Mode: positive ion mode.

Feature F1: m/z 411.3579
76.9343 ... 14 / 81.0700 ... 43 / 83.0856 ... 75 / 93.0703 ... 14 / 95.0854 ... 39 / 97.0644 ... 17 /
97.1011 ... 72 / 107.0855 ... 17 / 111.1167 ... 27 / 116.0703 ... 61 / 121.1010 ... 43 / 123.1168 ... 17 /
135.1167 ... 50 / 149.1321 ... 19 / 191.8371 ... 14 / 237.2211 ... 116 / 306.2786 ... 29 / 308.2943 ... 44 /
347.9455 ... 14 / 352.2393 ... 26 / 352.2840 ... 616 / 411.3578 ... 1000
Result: Ion formula probably C24H47N2O3+. Likely class: Carboxylic acids and derivatives. Confidence 0.82. Eluted at 4.8 min.
Peaks:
- m/z 411.3578 C24H47N2O3+ precursor
- m/z 352.2840 C21H38NO3+ (C3H9N lost)
- m/z 308.2943 C20H38NO+ (C4H9NO2 lost)
- m/z 306.2786 C20H36NO+ (C4H11NO2 lost)
- m/z 237.2211 C16H29O+ (C8H18N2O2 lost)
- m/z 135.1167 C10H15+
- m/z 121.1010 C9H13+
- m/z 116.0703 C5H10NO2+
- m/z 111.1167 C8H15+
- m/z 97.1011 C7H13+
- m/z 95.0854 C7H11+
- m/z 83.0856 C6H11+
- m/z 81.0700 C6H9+

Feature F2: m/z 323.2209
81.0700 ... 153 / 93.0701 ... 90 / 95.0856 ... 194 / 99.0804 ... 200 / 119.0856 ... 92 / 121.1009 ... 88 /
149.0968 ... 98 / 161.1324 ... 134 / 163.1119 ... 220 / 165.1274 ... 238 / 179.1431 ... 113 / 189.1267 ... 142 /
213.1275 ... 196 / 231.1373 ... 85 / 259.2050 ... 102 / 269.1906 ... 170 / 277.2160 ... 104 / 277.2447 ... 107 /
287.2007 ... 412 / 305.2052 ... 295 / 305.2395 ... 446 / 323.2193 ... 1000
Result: Neutral losses: 2 H2O to 287.2007, CH2O2 to 277.2160, CH2O2 + H2O to 259.2050. Fragments with one fitting formula: 165.1274 C11H17O+, 163.1119 C11H15O+, 161.1324 C12H17+, 149.0968 C10H13O+, 121.1009 C9H13+, 119.0856 C9H11+, 99.0804 C6H11O+, 95.0856 C7H11+, 93.0701 C7H9+, 81.0700 C6H9+. No formula scored well. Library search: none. Eluted at 4.4 min.

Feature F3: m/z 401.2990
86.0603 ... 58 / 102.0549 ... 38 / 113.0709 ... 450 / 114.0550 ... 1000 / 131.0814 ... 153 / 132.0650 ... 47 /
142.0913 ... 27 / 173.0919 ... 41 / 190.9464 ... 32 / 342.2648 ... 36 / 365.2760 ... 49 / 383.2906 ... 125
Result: Candidate ion formulas, none certain: C21H41N2O5+ (score 0.85, explains 86%). If right, neutral C21H40N2O5, [M+H]+. Under C21H41N2O5+: fragment formulas: 383.2906 C21H39N2O4+, 173.0919 C7H13N2O3+, 132.0650 C5H10NO3+, 131.0814 C5H11N2O2+, 114.0550 C5H8NO2+, 113.0709 C5H9N2O+, 86.0603 C4H8NO+. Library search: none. Eluted at 4.0 min.

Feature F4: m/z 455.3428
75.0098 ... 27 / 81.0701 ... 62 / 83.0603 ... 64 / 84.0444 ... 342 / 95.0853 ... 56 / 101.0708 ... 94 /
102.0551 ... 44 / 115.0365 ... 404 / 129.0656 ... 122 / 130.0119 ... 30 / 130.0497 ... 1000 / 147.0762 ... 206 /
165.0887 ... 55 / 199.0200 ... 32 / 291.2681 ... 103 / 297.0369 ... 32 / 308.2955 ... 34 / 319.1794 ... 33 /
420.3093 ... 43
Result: Fragments with one fitting formula: 147.0762 C5H11N2O3+, 130.0497 C5H8NO3+, 129.0656 C5H9N2O2+, 101.0708 C4H9N2O+, 95.0853 C7H11+, 84.0444 C4H6NO+, 83.0603 C4H7N2+, 81.0701 C6H9+. No formula scored well. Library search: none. Eluted at 5.6 min.

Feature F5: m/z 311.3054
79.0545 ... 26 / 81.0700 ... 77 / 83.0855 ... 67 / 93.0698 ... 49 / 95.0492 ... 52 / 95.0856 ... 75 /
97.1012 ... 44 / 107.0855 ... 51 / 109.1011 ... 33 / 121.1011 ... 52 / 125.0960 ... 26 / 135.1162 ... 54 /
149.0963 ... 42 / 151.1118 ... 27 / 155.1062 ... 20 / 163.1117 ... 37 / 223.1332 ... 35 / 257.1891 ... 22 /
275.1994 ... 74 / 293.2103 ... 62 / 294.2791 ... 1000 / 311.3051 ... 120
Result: A weak lead: FA 16:1 amide of 1,3-diaminopropane, C19H38N2O, [M+H]+. Confidence 0.62. Eluted at 4.6 min.
Peaks:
- m/z 311.3051 C19H39N2O+ precursor
- m/z 294.2791 C19H36NO+ (NH3 lost)
- m/z 149.0963 C10H13O+ (C9H26N2 lost)
- m/z 135.1162 C10H15+ (C9H24N2O lost)
- m/z 121.1011 C9H13+ (C10H26N2O lost)
- m/z 107.0855 C8H11+
- m/z 97.1012 C7H13+
- m/z 95.0856 C7H11+
- m/z 95.0492 C6H7O+
- m/z 93.0698 C7H9+
- m/z 83.0855 C6H11+
- m/z 81.0700 C6H9+

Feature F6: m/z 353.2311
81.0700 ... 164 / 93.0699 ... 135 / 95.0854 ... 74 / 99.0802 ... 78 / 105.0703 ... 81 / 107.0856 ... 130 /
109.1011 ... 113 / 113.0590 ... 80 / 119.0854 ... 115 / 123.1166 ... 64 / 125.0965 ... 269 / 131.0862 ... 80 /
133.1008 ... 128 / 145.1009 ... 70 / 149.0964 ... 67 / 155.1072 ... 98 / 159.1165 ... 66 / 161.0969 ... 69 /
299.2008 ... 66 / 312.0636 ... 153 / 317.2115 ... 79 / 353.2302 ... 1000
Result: Ion formula probably C20H33O5+. Confidence 0.84. Eluted at 4.3 min.
Peaks:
- m/z 353.2302 C20H33O5+ precursor
- m/z 317.2115 C20H29O3+ (2 H2O lost)
- m/z 299.2008 C20H27O2+ (3 H2O lost)
- m/z 161.0969 C11H13O+ (C9H20O4 lost)
- m/z 159.1165 C12H15+ (C8H18O5 lost)
- m/z 155.1072 C9H15O2+ (C11H18O3 lost)
- m/z 149.0964 C10H13O+
- m/z 145.1009 C11H13+
- m/z 133.1008 C10H13+
- m/z 131.0862 C10H11+
- m/z 125.0965 C8H13O+
- m/z 123.1166 C9H15+
- m/z 119.0854 C9H11+
- m/z 113.0590 C6H9O2+
- m/z 109.1011 C8H13+
- m/z 107.0856 C8H11+
- m/z 105.0703 C8H9+
- m/z 99.0802 C6H11O+
- m/z 95.0854 C7H11+
- m/z 93.0699 C7H9+
- m/z 81.0700 C6H9+

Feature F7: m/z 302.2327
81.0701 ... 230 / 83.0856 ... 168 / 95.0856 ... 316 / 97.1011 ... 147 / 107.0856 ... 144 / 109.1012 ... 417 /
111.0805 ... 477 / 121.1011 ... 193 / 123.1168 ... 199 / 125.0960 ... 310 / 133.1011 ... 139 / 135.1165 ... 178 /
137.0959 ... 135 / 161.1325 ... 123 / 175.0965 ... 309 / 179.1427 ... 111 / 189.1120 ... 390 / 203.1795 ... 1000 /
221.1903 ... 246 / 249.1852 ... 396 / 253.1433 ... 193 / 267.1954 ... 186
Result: Ion C16H32NO4+, likely [M+NH4]+ of C16H28O4; structure open. Confidence 0.87. Eluted at 4.0 min.
Peaks:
- m/z 267.1954 C16H27O3+ (H2O + NH3 lost)
- m/z 249.1852 C16H25O2+ (2 H2O + NH3 lost)
- m/z 221.1903 C15H25O+ (CH7NO3 lost)
- m/z 203.1795 C15H23+ (CH9NO4 lost)
- m/z 189.1120 C9H17O4+ (C7H15N lost)
- m/z 175.0965 C8H15O4+ (C8H17N lost)
- m/z 161.1325 C12H17+ (C4H15NO4 lost)
- m/z 137.0959 C9H13O+ (C7H19NO3 lost)
- m/z 135.1165 C10H15+ (C6H17NO4 lost)
- m/z 133.1011 C10H13+ (C6H19NO4 lost)
- m/z 125.0960 C8H13O+ (C8H19NO3 lost)
- m/z 123.1168 C9H15+ (C7H17NO4 lost)
- m/z 121.1011 C9H13+ (C7H19NO4 lost)
- m/z 111.0805 C7H11O+ (C9H21NO3 lost)
- m/z 109.1012 C8H13+ (C8H19NO4 lost)
- m/z 107.0856 C8H11+ (C8H21NO4 lost)
- m/z 97.1011 C7H13+
- m/z 95.0856 C7H11+
- m/z 83.0856 C6H11+
- m/z 81.0701 C6H9+

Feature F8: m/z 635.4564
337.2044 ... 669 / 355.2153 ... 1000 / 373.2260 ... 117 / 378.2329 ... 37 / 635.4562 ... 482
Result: Candidate ion formulas, none certain: C43H59N2O2+ (score 0.26, explains 83%). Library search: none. Eluted at 5.9 min.

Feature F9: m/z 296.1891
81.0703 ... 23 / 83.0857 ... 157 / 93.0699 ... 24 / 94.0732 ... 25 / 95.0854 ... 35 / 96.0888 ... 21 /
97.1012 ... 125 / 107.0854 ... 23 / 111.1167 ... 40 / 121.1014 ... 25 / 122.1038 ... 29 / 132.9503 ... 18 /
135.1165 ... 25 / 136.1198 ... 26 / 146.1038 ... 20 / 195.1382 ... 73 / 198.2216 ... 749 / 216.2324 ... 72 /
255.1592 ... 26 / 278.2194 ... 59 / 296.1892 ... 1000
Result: Candidate ion formulas, none certain: C13H30NO4S+ (score 0.60, explains 72%). If right, neutral C13H29NO4S, [M+H]+. Under C13H30NO4S+: peaks explained: 216.2324 C13H30NO+, 198.2216 C13H28N+, 195.1382 C12H19O2+, 111.1167 C8H15+, 97.1012 C7H13+, 95.0854 C7H11+, 83.0857 C6H11+. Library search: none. Eluted at 4.0 min.

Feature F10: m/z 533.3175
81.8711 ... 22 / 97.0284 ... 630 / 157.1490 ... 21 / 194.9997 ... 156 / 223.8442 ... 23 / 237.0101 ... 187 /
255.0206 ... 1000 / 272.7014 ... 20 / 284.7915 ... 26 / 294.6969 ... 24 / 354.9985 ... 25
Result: Fragments with one fitting formula: 97.0284 C5H5O2+. Candidate ion formulas, none certain: C34H46O3P+ (score 0.30, explains 69%). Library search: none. Eluted at 6.1 min.

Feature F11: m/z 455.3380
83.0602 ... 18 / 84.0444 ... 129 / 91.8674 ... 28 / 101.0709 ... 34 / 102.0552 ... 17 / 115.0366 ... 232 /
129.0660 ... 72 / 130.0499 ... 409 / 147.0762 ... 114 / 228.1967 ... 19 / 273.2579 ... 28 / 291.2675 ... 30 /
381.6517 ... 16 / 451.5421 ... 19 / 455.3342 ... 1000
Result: Fragments with one fitting formula: 147.0762 C5H11N2O3+, 130.0499 C5H8NO3+, 129.0660 C5H9N2O2+, 101.0709 C4H9N2O+, 84.0444 C4H6NO+. No formula scored well. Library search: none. Eluted at 5.7 min.

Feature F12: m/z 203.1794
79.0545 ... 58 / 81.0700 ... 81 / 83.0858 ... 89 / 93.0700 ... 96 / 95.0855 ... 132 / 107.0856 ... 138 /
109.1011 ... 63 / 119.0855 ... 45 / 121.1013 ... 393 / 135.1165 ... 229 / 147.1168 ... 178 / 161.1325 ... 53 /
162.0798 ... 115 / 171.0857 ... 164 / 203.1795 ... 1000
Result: Ion formula probably C15H23+. This spectrum alone may not be enough to confirm it. Confidence 0.84. Eluted at 3.9 min.
Peaks:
- m/z 203.1795 C15H23+ precursor
- m/z 161.1325 C12H17+ (C3H6 lost)
- m/z 147.1168 C11H15+ (C4H8 lost)
- m/z 135.1165 C10H15+ (C5H8 lost)
- m/z 121.1013 C9H13+ (C6H10 lost)
- m/z 119.0855 C9H11+ (C6H12 lost)
- m/z 109.1011 C8H13+ (C7H10 lost)
- m/z 107.0856 C8H11+ (C7H12 lost)
- m/z 95.0855 C7H11+ (C8H12 lost)
- m/z 93.0700 C7H9+ (C8H14 lost)
- m/z 83.0858 C6H11+ (C9H12 lost)
- m/z 81.0700 C6H9+ (C9H14 lost)
- m/z 79.0545 C6H7+ (C9H16 lost)

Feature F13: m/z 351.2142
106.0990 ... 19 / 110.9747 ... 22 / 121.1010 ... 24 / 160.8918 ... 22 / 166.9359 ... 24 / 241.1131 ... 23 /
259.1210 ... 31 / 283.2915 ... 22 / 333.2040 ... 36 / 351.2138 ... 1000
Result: Ion formula probably C18H32NaO5+. Another ion of the same compound would help confirm this. Eluted at 4.0 min.

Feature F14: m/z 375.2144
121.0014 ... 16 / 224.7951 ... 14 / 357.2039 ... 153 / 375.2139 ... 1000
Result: [M+Na]+ of C20H32O5; a weak lead is Prostaglandin E2, CCCCCC(O)C=CC1C(O)CC(=O)C1CC=CCCCC(=O)O or something close to it. Confidence 0.52. Eluted at 4.0 min.
Peaks:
- m/z 375.2139 C20H32NaO5+ precursor
- m/z 357.2039 C20H30NaO4+ (H2O lost)
Ranked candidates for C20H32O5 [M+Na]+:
- Prostaglandin E2, CCCCCC(O)C=CC1C(O)CC(=O)C1CC=CCCCC(=O)O, p=41%
- PGI2, CCCCCC(O)C=CC1C(O)CC2OC(=CCCCC(=O)O)CC21, p=20%
- PGD2 (LMFA03010004), CCCCCC(O)C=CC1C(=O)CC(O)C1CC=CCCCC(=O)O, p=9%
- CCCCCC1C(=O)CC(O)C1C=CC(O)CC=CCCCC(=O)O, p=6%
- Prostaglandin H2, CCCCCC(O)C=CC1C2CC(OO2)C1CC=CCCCC(=O)O, p=4%
- other, p=20%

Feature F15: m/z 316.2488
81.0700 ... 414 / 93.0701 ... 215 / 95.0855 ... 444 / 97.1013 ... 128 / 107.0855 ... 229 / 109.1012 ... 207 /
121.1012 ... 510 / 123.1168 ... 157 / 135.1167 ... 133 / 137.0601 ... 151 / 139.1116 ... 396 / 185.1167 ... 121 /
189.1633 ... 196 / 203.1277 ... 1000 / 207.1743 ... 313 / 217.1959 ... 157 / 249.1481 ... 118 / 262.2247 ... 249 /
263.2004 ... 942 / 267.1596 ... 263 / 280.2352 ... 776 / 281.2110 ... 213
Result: Ion formula probably C17H34NO4+. Confidence 0.80. Eluted at 4.2 min.
Peaks:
- m/z 281.2110 C17H29O3+ (H2O + NH3 lost)
- m/z 263.2004 C17H27O2+ (2 H2O + NH3 lost)
- m/z 217.1959 C16H25+ (CH9NO4 lost)
- m/z 207.1743 C14H23O+ (C3H11NO3 lost)
- m/z 203.1277 C10H19O4+ (C7H15N lost)
- m/z 189.1633 C14H21+ (C3H13NO4 lost)
- m/z 185.1167 C10H17O3+ (C7H17NO lost)
- m/z 139.1116 C9H15O+ (C8H19NO3 lost)
- m/z 137.0601 C8H9O2+ (C9H25NO2 lost)
- m/z 135.1167 C10H15+ (C7H19NO4 lost)
- m/z 123.1168 C9H15+ (C8H19NO4 lost)
- m/z 121.1012 C9H13+ (C8H21NO4 lost)
- m/z 109.1012 C8H13+
- m/z 107.0855 C8H11+
- m/z 97.1013 C7H13+
- m/z 95.0855 C7H11+
- m/z 93.0701 C7H9+
- m/z 81.0700 C6H9+

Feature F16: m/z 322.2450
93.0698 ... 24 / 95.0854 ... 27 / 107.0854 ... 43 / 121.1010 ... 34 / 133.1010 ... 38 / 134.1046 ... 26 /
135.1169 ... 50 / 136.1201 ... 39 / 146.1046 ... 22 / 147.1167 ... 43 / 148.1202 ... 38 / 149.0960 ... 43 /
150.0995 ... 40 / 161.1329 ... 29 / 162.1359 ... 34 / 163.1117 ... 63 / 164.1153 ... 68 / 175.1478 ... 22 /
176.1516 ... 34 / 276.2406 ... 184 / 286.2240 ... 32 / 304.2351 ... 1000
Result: Neutral losses: H2O to 304.2351, CH2O2 to 276.2406. No formula scored well. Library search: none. Eluted at 4.4 min.

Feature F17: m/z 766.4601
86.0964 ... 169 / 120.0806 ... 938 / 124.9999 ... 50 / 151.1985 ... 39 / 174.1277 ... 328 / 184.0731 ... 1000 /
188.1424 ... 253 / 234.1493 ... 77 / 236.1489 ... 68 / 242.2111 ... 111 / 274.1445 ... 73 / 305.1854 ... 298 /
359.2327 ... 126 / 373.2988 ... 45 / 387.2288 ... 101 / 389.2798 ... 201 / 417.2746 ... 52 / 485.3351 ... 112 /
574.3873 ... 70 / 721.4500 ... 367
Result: Fragments with one fitting formula: 174.1277 C12H16N+, 120.0806 C8H10N+, 86.0964 C5H12N+. No formula scored well. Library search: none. Eluted at 7.1 min.

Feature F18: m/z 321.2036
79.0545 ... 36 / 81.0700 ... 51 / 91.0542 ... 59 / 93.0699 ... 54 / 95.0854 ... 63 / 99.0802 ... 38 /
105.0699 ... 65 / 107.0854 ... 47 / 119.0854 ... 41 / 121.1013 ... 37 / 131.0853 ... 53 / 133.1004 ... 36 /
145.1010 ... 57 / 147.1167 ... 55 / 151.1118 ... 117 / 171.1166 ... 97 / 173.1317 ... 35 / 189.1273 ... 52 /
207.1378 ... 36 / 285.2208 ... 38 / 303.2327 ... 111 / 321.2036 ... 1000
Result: Ion formula probably C17H30NaO4+. Another ion of the same compound would help confirm this. Confidence 0.67. Eluted at 4.5 min.
Peaks:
- m/z 321.2036 C17H30NaO4+ precursor
- m/z 207.1378 C13H19O2+ (C4H11NaO2 lost)
- m/z 173.1317 C13H17+ (C4H13NaO4 lost)
- m/z 171.1166 C13H15+ (C4H15NaO4 lost)
- m/z 151.1118 C10H15O+ (C7H15NaO3 lost)
- m/z 147.1167 C11H15+ (C6H15NaO4 lost)
- m/z 145.1010 C11H13+ (C6H17NaO4 lost)
- m/z 133.1004 C10H13+ (C7H17NaO4 lost)
- m/z 131.0853 C10H11+ (C7H19NaO4 lost)
- m/z 121.1013 C9H13+
- m/z 119.0854 C9H11+
- m/z 107.0854 C8H11+
- m/z 105.0699 C8H9+
- m/z 99.0802 C6H11O+
- m/z 95.0854 C7H11+
- m/z 93.0699 C7H9+
- m/z 91.0542 C7H7+
- m/z 81.0700 C6H9+
- m/z 79.0545 C6H7+

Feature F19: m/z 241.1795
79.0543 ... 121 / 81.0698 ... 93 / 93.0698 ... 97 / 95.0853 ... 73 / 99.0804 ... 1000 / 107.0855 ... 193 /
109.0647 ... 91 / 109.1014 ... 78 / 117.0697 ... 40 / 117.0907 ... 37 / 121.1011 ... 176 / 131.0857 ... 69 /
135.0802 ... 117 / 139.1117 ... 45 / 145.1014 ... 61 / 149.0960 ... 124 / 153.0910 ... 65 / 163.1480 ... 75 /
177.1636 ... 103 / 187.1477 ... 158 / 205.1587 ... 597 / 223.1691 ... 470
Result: A weak lead: FA 14:2;O, C14H24O3, [M+H]+. Confidence 0.56. Eluted at 4.4 min.
Peaks:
- m/z 223.1691 C14H23O2+ (H2O lost)
- m/z 205.1587 C14H21O+ (2 H2O lost)
- m/z 187.1477 C14H19+ (3 H2O lost)
- m/z 177.1636 C13H21+ (CH2O2 + H2O lost)
- m/z 163.1480 C12H19+ (C2H6O3 lost)
- m/z 153.0910 C9H13O2+ (C5H12O lost)
- m/z 145.1014 C11H13+ (C3H12O3 lost)
- m/z 139.1117 C9H15O+ (C5H10O2 lost)
- m/z 131.0857 C10H11+ (C4H14O3 lost)
- m/z 121.1011 C9H13+ (C5H12O3 lost)
- m/z 109.1014 C8H13+ (C6H12O3 lost)
- m/z 109.0647 C7H9O+ (C7H16O2 lost)
- m/z 107.0855 C8H11+ (C6H14O3 lost)
- m/z 99.0804 C6H11O+ (C8H14O2 lost)
- m/z 95.0853 C7H11+ (C7H14O3 lost)
- m/z 93.0698 C7H9+ (C7H16O3 lost)
- m/z 81.0698 C6H9+ (C8H16O3 lost)
- m/z 79.0543 C6H7+ (C8H18O3 lost)

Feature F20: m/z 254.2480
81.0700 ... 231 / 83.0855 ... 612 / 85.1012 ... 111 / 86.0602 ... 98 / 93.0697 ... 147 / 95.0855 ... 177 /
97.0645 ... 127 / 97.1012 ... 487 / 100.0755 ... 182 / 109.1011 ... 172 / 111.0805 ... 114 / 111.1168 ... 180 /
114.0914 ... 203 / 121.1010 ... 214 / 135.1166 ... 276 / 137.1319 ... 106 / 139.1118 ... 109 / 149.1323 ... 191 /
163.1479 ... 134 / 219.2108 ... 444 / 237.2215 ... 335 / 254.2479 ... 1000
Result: Ion C16H32NO+, likely [M+H]+ of C16H31NO; structure open. Confidence 0.73. Eluted at 5.8 min.
Peaks:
- m/z 254.2479 C16H32NO+ precursor
- m/z 237.2215 C16H29O+ (NH3 lost)
- m/z 219.2108 C16H27+ (H2O + NH3 lost)
- m/z 139.1118 C9H15O+ (C7H17N lost)
- m/z 137.1319 C10H17+ (C6H15NO lost)
- m/z 135.1166 C10H15+ (C6H17NO lost)
- m/z 121.1010 C9H13+ (C7H19NO lost)
- m/z 114.0914 C6H12NO+ (C10H20 lost)
- m/z 111.1168 C8H15+ (C8H17NO lost)
- m/z 111.0805 C7H11O+ (C9H21N lost)
- m/z 109.1011 C8H13+ (C8H19NO lost)
- m/z 100.0755 C5H10NO+ (C11H22 lost)
- m/z 97.1012 C7H13+ (C9H19NO lost)
- m/z 97.0645 C6H9O+ (C10H23N lost)
- m/z 95.0855 C7H11+ (C9H21NO lost)
- m/z 93.0697 C7H9+ (C9H23NO lost)
- m/z 86.0602 C4H8NO+ (C12H24 lost)
- m/z 85.1012 C6H13+ (C10H19NO lost)
- m/z 83.0855 C6H11+ (C10H21NO lost)
- m/z 81.0700 C6H9+ (C10H23NO lost)

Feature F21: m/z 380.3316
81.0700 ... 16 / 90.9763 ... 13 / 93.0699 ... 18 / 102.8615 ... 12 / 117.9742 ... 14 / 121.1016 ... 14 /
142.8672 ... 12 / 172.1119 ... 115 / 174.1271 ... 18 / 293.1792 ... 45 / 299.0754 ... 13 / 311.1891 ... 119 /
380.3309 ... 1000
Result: Fragments with one fitting formula: 174.1271 C12H16N+, 172.1119 C12H14N+, 121.1016 C9H13+, 93.0699 C7H9+, 81.0700 C6H9+. No formula scored well. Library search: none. Eluted at 6.7 min.

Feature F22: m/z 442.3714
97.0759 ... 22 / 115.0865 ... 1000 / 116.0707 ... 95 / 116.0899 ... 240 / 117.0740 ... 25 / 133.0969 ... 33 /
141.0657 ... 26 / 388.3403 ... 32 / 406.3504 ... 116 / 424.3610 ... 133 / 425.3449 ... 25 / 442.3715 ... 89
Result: Ion C25H49N2O4+, likely [M+H]+ of C25H48N2O4; structure open. The selected precursor is its M+1 isotope peak. Confidence 0.82. Eluted at 4.8 min.

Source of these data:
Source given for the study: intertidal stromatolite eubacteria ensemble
MS platform: Q Exactive
Preparation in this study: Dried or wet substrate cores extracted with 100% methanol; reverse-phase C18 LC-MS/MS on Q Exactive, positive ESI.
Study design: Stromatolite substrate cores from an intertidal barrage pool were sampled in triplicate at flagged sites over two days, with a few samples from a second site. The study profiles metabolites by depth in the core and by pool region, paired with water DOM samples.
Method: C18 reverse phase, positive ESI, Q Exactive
Time: day 2
Material: stromatolite substrate core
Core depth: middle
Extract: methanol (100%)
Setting: Middle of pool
Title: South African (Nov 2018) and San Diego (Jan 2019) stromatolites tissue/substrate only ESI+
